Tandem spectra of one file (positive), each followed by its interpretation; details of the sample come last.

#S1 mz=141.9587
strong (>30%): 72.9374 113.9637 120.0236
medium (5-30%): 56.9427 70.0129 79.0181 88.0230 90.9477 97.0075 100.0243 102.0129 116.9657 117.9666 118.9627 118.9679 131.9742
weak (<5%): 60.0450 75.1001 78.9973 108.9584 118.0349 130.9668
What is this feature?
Reads as inorganic or metal-containing ion. A better scan would help confirm this. RT 0.1 min.

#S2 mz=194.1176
strong (>30%): 135.0441 [C8H7O2+ (C3H9N lost)] 194.1176 [precursor]
medium (5-30%): 58.0656 [C3H8N+]
weak (<5%): 71.9521 107.0492 [C7H7O+ (C4H9NO lost)] 111.9682 136.0474 141.9704
What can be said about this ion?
Tentatively (4-carboxyphenyl)methyl-trimethylazanium, C[N+](C)(C)Cc1ccc(C(=O)O)cc1 or a related isomer (C11H16NO2, [M]+). RT 0.1 min.
Candidates for C11H16NO2 [M]+, with the chance of each: (4-carboxyphenyl)methyl-trimethylazanium, C[N+](C)(C)Cc1ccc(C(=O)O)cc1: 0.35; (3-carboxyphenyl)methyl-trimethylazanium, C[N+](C)(C)Cc1cccc(C(=O)O)c1: 0.06; other: 0.59

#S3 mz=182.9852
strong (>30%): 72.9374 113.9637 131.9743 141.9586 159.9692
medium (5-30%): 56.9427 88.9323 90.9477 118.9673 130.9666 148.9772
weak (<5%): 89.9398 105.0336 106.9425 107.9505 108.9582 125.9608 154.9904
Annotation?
Reads as inorganic or metal-containing ion. RT 0.1 min.

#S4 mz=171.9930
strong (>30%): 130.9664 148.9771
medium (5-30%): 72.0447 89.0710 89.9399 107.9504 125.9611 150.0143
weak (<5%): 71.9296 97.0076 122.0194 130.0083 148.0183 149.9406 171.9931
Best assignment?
Reads as inorganic or metal-containing ion. RT 0.1 min.

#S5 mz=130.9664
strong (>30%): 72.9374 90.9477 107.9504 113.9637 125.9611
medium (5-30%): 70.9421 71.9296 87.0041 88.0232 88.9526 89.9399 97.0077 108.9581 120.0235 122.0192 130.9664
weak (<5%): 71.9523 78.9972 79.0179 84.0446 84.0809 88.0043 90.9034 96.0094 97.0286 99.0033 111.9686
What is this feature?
Reads as inorganic or metal-containing ion. RT 0.1 min.

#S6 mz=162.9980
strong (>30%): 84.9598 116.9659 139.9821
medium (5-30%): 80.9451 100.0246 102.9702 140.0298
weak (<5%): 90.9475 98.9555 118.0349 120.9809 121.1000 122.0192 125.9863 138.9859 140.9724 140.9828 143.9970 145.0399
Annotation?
Reads as inorganic or metal-containing ion. RT 0.1 min.

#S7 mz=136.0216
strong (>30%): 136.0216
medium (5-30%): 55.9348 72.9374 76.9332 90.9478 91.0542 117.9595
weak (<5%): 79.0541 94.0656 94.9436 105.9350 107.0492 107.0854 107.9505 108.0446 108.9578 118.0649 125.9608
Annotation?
Reads as inorganic or metal-containing ion. RT 0.1 min.

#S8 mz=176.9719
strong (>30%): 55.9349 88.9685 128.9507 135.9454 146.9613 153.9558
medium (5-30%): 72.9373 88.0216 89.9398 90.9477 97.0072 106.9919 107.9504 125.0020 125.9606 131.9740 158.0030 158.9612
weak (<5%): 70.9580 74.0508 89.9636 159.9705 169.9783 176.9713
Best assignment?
Reads as inorganic or metal-containing ion. RT 0.1 min.

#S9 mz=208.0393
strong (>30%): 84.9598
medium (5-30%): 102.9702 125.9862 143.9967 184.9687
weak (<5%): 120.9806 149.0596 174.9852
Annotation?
Reads as inorganic or metal-containing ion. RT 0.1 min.

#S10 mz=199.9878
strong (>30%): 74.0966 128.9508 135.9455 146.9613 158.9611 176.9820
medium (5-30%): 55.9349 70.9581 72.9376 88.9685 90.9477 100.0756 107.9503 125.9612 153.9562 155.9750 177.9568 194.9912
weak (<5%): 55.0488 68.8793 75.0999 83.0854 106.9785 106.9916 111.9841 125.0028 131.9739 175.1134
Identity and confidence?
Reads as inorganic or metal-containing ion. RT 0.1 min.

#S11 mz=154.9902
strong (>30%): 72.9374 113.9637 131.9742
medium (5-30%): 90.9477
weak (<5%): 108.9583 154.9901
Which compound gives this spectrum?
Reads as inorganic or metal-containing ion. RT 0.1 min.

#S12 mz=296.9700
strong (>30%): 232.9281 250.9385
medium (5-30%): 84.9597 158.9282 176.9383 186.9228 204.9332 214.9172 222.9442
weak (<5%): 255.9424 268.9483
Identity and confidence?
Reads as inorganic or metal-containing ion. RT 0.1 min.

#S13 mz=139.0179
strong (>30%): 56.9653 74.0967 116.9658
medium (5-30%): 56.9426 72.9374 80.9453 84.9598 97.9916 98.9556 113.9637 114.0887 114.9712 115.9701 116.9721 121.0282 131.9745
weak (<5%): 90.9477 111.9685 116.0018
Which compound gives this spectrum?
Reads as inorganic or metal-containing ion. RT 0.1 min.

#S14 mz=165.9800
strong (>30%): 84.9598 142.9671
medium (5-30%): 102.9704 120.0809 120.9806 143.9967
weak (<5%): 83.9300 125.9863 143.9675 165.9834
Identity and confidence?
Reads as inorganic or metal-containing ion. RT 0.2 min.

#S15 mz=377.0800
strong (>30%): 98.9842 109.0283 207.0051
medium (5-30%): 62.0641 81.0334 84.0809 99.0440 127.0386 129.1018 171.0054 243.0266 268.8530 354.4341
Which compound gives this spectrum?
Small ions: 109.0283 C6H5O2+, 99.0440 C5H7O2+, 84.0809 C5H10N+, 81.0334 C5H5O+. Candidate ion formulas, none certain: C11H18N2NaO11+ (82% of fragment height). RT 0.2 min.

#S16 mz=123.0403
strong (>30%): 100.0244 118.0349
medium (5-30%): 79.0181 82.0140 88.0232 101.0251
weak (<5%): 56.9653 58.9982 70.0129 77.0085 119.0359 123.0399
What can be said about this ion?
Likely magnesium adduct ion: MgC4H7N2O+. RT 0.2 min.

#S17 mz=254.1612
strong (>30%): 195.1128 [C10H15N2O2+ (CH5N3 lost)] 208.9547 254.1611 [precursor]
medium (5-30%): 70.0655 [C4H8N+] 84.0809 [C5H10N+] 167.1183 [C9H15N2O+ (C2H5N3O lost)] 194.1288 [C10H16N3O+ (CH4N2O lost)] 231.9706 237.1345 [C11H17N4O2+ (NH3 lost)]
weak (<5%): 196.1158 212.9367 225.9380
Best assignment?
Tentatively Verpacamide A, NC(N)=NCCCC1NC(=O)C2CCCN2C1=O or a related isomer (C11H19N5O2, [M+H]+). Class: Carboxylic acids and derivatives. RT 0.2 min.
Candidates for C11H19N5O2 [M+H]+, with the chance of each: Verpacamide A, NC(N)=NCCCC1NC(=O)C2CCCN2C1=O: 0.57; other: 0.43

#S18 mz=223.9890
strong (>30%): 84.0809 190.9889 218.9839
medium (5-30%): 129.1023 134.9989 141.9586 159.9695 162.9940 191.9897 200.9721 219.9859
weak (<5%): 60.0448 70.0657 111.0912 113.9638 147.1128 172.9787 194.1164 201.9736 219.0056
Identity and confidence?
Reads as metal adduct ion. RT 0.2 min.

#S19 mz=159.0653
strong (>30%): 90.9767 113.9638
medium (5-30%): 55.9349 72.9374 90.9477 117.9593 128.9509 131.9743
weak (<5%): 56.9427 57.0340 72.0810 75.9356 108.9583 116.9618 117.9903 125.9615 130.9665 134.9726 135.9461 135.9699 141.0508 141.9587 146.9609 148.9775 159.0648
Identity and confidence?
Tentative composition C7H11O4+. This spectrum alone may not be enough to confirm it. Some main peaks are unassigned, so the spectrum may be mixed. RT 0.2 min.

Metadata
Source given for the study: food fermentation metagenome
Instrument: Q Exactive
Preparation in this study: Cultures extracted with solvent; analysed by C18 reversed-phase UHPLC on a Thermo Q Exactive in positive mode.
Method: C18 RP-UHPLC positive, Q Exactive
Project: cheese cultures - Jan 2018
